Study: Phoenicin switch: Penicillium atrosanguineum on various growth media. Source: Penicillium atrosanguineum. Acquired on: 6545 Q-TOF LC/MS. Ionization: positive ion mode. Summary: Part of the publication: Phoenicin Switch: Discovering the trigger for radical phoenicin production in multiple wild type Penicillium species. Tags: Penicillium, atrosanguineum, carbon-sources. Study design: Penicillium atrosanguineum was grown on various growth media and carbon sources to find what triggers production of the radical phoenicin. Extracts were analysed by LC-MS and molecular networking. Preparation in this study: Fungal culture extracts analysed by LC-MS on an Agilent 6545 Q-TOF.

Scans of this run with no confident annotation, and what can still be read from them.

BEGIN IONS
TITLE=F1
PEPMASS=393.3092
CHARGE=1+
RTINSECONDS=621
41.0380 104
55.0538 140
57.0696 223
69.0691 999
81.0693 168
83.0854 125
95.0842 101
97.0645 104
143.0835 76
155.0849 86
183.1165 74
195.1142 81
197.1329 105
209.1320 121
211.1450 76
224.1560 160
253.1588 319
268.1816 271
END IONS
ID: Fragments with one fitting formula: 155.0849 C12H11+, 83.0854 C6H11+, 81.0693 C6H9+, 69.0691 C5H9+, 57.0696 C4H9+, 55.0538 C4H7+, 41.0380 C3H5+. Ranked ion formulas (unconfirmed): C23H41N2O3+ 0.28. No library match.

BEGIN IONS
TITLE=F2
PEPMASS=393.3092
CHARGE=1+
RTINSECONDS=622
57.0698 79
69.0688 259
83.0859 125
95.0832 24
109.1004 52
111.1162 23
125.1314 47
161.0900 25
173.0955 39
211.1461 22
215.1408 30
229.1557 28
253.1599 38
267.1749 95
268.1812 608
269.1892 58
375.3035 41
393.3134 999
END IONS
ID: Fragments with one fitting formula: 125.1314 C9H17+, 109.1004 C8H13+, 83.0859 C6H11+, 69.0688 C5H9+, 57.0698 C4H9+. Ranked ion formulas (unconfirmed): C23H41N2O3+ 0.28. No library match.

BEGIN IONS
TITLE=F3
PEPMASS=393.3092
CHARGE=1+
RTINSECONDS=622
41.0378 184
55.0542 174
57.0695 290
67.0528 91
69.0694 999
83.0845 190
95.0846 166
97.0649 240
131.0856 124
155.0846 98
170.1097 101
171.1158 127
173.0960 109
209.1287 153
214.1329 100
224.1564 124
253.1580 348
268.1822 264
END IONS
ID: Fragments with one fitting formula: 155.0846 C12H11+, 131.0856 C10H11+, 95.0846 C7H11+, 83.0845 C6H11+, 69.0694 C5H9+, 57.0695 C4H9+, 55.0542 C4H7+, 41.0378 C3H5+. Ranked ion formulas (unconfirmed): C23H41N2O3+ 0.44. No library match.

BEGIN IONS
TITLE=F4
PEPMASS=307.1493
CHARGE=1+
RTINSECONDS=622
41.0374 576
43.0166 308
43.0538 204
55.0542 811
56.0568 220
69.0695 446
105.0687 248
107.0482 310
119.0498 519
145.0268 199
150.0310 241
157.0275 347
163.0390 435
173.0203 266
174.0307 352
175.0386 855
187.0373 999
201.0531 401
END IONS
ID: Fragments with one fitting formula: 69.0695 C5H9+, 55.0542 C4H7+, 43.0538 C3H7+. Formula: undetermined. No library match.

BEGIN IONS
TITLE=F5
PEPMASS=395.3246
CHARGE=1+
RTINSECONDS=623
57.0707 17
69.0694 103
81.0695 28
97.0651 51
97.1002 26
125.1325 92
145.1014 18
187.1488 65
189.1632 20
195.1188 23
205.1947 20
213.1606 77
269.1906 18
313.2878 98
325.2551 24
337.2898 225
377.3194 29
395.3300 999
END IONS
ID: Fragments with one fitting formula: 145.1014 C11H13+, 125.1325 C9H17+, 97.1002 C7H13+, 97.0651 C6H9O+, 81.0695 C6H9+, 69.0694 C5H9+, 57.0707 C4H9+. Ranked ion formulas (unconfirmed): C26H44NaO+ 0.09. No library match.

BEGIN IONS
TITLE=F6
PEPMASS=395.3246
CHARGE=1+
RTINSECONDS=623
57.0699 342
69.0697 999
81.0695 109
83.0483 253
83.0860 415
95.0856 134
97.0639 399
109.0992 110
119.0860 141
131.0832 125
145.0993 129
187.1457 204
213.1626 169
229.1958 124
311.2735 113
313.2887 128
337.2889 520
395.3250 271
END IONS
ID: Fragments with one fitting formula: 119.0860 C9H11+, 95.0856 C7H11+, 83.0860 C6H11+, 81.0695 C6H9+, 69.0697 C5H9+, 57.0699 C4H9+. Formula: undetermined. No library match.

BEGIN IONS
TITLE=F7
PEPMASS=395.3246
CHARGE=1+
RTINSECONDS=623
41.0373 257
55.0535 199 C4H7+
57.0700 135 C4H9+
69.0699 999 C5H9+
79.0539 82 C6H7+
81.0696 170 C6H9+
83.0483 451 C5H7O+
83.0854 211 C6H11+
93.0693 56 C7H9+
95.0842 99
97.0649 627 C6H9O+
105.0703 82 C8H9+
109.1005 74 C8H13+
119.0860 139 C9H11+
121.1007 54 C9H13+
131.0856 69 C10H11+
161.1316 79 C12H17+
171.1159 96 C13H15+
END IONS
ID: Tentative composition C23H43N2O3+. This scan alone may not settle the call. Estimated probability 0.59.

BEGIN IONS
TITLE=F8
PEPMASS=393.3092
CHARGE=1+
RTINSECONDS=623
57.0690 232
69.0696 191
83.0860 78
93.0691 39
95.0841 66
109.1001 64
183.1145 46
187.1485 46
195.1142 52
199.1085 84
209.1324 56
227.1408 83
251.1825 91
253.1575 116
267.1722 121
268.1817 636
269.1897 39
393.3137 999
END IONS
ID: Fragments with one fitting formula: 93.0691 C7H9+, 83.0860 C6H11+, 69.0696 C5H9+, 57.0690 C4H9+. Formula: undetermined. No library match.

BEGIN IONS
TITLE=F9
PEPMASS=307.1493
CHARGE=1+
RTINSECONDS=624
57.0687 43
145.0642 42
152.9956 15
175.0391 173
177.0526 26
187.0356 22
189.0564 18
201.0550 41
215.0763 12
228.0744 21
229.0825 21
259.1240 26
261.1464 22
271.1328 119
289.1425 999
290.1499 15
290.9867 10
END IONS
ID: Ranked ion formulas (unconfirmed): C15H24NaO5+ 0.20. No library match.

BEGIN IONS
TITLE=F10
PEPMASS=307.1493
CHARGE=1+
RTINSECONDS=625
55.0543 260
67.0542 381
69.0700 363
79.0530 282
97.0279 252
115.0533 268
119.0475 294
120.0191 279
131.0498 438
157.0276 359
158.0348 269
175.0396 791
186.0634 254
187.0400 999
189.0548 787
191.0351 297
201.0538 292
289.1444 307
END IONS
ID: Fragments with one fitting formula: 69.0700 C5H9+, 67.0542 C5H7+, 55.0543 C4H7+. Formula: undetermined. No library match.

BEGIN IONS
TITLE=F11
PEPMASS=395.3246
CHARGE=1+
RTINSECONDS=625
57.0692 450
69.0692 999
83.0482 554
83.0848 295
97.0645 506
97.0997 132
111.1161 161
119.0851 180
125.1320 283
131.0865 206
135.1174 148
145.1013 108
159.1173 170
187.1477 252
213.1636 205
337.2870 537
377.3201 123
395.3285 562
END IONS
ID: Fragments with one fitting formula: 159.1173 C12H15+, 145.1013 C11H13+, 135.1174 C10H15+, 125.1320 C9H17+, 119.0851 C9H11+, 111.1161 C8H15+, 83.0848 C6H11+, 69.0692 C5H9+, 57.0692 C4H9+. Formula: undetermined. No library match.

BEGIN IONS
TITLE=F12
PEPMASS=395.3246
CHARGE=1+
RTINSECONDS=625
41.0371 131
55.0534 141 C4H7+
57.0692 158 C4H9+
67.0522 86
69.0692 999 C5H9+
81.0693 108 C6H9+
83.0484 735 C5H7O+
83.0855 225 C6H11+
93.0690 98 C7H9+
95.0843 72
97.0643 556 C6H9O+
105.0693 108 C8H9+
107.0839 76
119.0844 206 C9H11+
131.0857 54 C10H11+
145.1011 143 C11H13+
157.0990 112
163.1095 76
END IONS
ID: Tentative composition C23H43N2O3+. This scan alone may not settle the call. Estimated probability 0.79.

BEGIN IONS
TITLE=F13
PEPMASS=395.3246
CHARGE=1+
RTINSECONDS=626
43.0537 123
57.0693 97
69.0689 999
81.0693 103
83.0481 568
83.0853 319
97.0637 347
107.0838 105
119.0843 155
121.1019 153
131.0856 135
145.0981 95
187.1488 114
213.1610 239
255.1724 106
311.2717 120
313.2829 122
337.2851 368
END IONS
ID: Fragments with one fitting formula: 131.0856 C10H11+, 121.1019 C9H13+, 83.0853 C6H11+, 81.0693 C6H9+, 69.0689 C5H9+, 57.0693 C4H9+, 43.0537 C3H7+. Ranked ion formulas (unconfirmed): C23H43N2O3+ 0.38. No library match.

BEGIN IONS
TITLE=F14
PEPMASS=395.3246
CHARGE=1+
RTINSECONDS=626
41.0370 73
55.0536 253 C4H7+
57.0700 141 C4H9+
67.0523 83
69.0688 999 C5H9+
81.0693 119 C6H9+
83.0487 235 C5H7O+
83.0856 297 C6H11+
93.0690 138 C7H9+
95.0842 120
97.0642 504 C6H9O+
107.0839 78
119.0834 155
129.0678 96
131.0858 62 C10H11+
147.1157 117 C11H15+
159.1166 76 C12H15+
181.0995 59
END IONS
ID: Tentative composition C23H43N2O3+. This scan alone may not settle the call. Estimated probability 0.83.

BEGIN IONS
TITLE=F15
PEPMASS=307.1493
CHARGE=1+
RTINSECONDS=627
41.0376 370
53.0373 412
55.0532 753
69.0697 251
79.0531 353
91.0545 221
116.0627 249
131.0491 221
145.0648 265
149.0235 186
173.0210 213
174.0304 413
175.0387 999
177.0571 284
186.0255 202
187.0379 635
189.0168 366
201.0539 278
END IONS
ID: Fragments with one fitting formula: 91.0545 C7H7+, 69.0697 C5H9+, 55.0532 C4H7+, 41.0376 C3H5+. Often a marker: 91.0545 (benzyl or tropylium); isomers are possible. Formula: undetermined. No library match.

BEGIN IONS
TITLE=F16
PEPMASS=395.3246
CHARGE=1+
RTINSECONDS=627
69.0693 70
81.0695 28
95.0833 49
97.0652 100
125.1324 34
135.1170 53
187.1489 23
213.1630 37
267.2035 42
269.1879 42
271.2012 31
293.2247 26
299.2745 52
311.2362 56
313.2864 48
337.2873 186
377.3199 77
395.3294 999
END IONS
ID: Fragments with one fitting formula: 135.1170 C10H15+, 125.1324 C9H17+, 97.0652 C6H9O+, 81.0695 C6H9+, 69.0693 C5H9+. Formula: undetermined. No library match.

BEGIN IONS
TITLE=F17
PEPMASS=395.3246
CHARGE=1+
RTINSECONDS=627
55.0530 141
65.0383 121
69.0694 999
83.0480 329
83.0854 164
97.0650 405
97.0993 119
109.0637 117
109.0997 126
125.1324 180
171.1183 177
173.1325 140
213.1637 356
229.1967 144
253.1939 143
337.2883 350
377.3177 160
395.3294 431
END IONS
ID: Ranked ion formulas (unconfirmed): C23H43N2O3+ 0.77. Top candidate: [M+H]+ of C23H42N2O3. If C23H43N2O3+: fragment formulas: 377.3177 C23H41N2O2+, 213.1637 C16H21+, 173.1325 C13H17+, 125.1324 C9H17+, 109.0637 C7H9O+, 97.0650 C6H9O+, 83.0854 C6H11+, 83.0480 C5H7O+, 69.0694 C5H9+, 65.0383 C5H5+, 55.0530 C4H7+. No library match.

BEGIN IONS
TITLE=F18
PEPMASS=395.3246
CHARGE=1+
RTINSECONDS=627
43.0536 310 C3H7+
55.0543 339 C4H7+
57.0681 242
69.0694 999 C5H9+
81.0694 160 C6H9+
83.0484 564 C5H7O+
83.0858 155 C6H11+
84.0887 103
93.0688 155 C7H9+
97.0648 831 C6H9O+
105.0691 98 C8H9+
107.0846 128 C8H11+
119.0853 264 C9H11+
131.0859 98 C10H11+
145.0974 200 C6H13N2O2+
154.0747 102
157.1031 103
269.1895 109
END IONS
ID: Tentative composition C23H43N2O3+. This scan alone may not settle the call. Estimated probability 0.84.

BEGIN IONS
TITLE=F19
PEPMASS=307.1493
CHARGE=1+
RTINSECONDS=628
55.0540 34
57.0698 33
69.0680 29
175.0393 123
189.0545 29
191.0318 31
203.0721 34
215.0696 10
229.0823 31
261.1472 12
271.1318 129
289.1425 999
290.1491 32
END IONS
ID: Ranked ion formulas (unconfirmed): C15H24NaO5+ 0.31. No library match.

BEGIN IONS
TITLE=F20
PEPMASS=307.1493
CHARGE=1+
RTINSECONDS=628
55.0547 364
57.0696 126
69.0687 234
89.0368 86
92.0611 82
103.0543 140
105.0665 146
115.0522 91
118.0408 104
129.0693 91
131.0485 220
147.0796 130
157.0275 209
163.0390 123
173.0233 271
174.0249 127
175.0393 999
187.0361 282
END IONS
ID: Fragments with one fitting formula: 129.0693 C10H9+, 103.0543 C8H7+, 69.0687 C5H9+, 57.0696 C4H9+, 55.0547 C4H7+. Formula: undetermined. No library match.

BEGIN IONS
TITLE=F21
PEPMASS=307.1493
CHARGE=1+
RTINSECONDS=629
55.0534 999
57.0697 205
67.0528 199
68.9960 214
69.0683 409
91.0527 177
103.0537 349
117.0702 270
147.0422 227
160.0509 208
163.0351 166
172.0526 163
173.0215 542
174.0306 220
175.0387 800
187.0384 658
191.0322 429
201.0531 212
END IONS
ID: Fragments with one fitting formula: 117.0702 C9H9+, 103.0537 C8H7+, 57.0697 C4H9+, 55.0534 C4H7+. Formula: undetermined. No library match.

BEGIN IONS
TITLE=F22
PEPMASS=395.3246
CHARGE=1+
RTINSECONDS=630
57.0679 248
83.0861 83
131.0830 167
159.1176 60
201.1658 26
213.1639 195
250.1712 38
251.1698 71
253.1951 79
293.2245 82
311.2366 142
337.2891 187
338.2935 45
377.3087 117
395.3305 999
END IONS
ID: Fragments with one fitting formula: 159.1176 C12H15+, 83.0861 C6H11+. Formula: undetermined. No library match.

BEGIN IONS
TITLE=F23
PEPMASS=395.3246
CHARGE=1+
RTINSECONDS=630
69.0692 999 C5H9+
83.0855 494 C6H11+
97.0649 322 C6H9O+
131.0859 169 C10H11+
133.0998 161
159.1176 230 C12H15+
187.1488 144 C14H19+
191.1822 142
199.1466 479 C15H19+
211.1445 181 C11H19N2O2+
213.1281 258 C15H17O+
217.1938 303 C16H25+
225.1656 144
227.1408 144
265.1900 145 C15H25N2O2+
295.2465 208
299.2690 229 C17H35N2O2+ (loss of C6H8O)
337.2899 398
END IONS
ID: Tentative composition C23H43N2O3+. This scan alone may not settle the call. Estimated probability 0.82.

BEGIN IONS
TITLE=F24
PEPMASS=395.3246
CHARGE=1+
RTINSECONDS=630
41.0374 198 C3H5+
55.0537 268 C4H7+
57.0680 259
69.0702 999 C5H9+
81.0693 306 C6H9+
83.0480 340 C5H7O+
83.0858 368 C6H11+
95.0869 253
97.0634 275
105.0723 123
107.0843 186 C8H11+
121.0999 171 C9H13+
133.0966 142 C5H13N2O2+
145.1016 106 C11H13+
157.0971 206 C7H13N2O2+
159.1176 137 C12H15+
181.0988 130
209.1305 287
END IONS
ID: Tentative composition C23H43N2O3+. This scan alone may not settle the call. Estimated probability 0.82.

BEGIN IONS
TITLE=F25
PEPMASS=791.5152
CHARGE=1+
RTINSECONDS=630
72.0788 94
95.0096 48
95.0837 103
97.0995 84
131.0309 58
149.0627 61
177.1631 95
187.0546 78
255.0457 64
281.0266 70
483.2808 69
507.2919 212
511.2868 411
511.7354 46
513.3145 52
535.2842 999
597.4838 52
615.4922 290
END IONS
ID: Tentative composition C43H77NaO9P+. Another ion of the same compound would help confirm this.
